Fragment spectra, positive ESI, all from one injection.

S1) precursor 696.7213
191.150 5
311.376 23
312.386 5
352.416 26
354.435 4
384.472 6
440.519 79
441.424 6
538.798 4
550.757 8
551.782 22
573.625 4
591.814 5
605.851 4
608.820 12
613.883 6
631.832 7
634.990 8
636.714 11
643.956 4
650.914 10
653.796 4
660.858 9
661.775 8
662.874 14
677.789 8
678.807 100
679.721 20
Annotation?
Reads as inorganic or metal-containing ion. Retention 68.3 min.

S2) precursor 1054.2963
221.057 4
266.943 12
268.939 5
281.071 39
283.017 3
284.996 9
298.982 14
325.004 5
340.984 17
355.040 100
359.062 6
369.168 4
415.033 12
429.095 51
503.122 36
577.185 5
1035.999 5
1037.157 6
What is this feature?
Reads as siloxane background ion. This scan alone may not settle the call. Retention 68.3 min.

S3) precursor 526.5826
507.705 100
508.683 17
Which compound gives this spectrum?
Reads as inorganic or metal-containing ion. Retention 68.4 min.

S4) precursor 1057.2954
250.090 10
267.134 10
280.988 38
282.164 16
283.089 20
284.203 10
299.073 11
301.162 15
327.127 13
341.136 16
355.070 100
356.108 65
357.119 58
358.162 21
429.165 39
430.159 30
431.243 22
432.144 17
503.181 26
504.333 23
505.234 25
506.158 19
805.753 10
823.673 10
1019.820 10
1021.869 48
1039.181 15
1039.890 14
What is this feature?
Reads as siloxane background ion. This scan alone may not settle the call. Retention 68.4 min.

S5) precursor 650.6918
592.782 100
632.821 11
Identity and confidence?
Reads as inorganic or metal-containing ion. Retention 68.4 min.

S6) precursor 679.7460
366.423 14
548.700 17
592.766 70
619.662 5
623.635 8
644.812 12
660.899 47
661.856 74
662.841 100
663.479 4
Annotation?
Reads as inorganic or metal-containing ion. Retention 68.5 min.

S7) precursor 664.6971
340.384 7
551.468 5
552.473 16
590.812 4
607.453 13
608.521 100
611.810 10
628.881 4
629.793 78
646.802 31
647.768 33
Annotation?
Tentative composition C44H90NO2+. This scan alone may not settle the call. Some main peaks are unassigned, so the spectrum may be mixed. Retention 68.5 min.

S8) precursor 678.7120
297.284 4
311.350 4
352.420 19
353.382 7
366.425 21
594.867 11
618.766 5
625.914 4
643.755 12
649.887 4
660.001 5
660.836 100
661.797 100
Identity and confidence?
Reads as inorganic or metal-containing ion. Retention 68.6 min.

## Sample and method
Source: Homo sapiens
MS platform: LTQ Orbitrap Velos
Study design: Primary human lung fibroblasts were infected with recombinant MERS coronavirus (icMERS-CoV) or mock-infected, and cells were collected over a 0 to 48 h time course for lipidomics. The design compares infected with time-matched mock cells, with five replicates per condition.
Run details: treatment: icMERS-CoV infection; method: lipidomics LC-MS/MS, positive mode, HSS T3, LTQ Orbitrap Velos; time: 0 h; material: primary lung fibroblasts
Dataset: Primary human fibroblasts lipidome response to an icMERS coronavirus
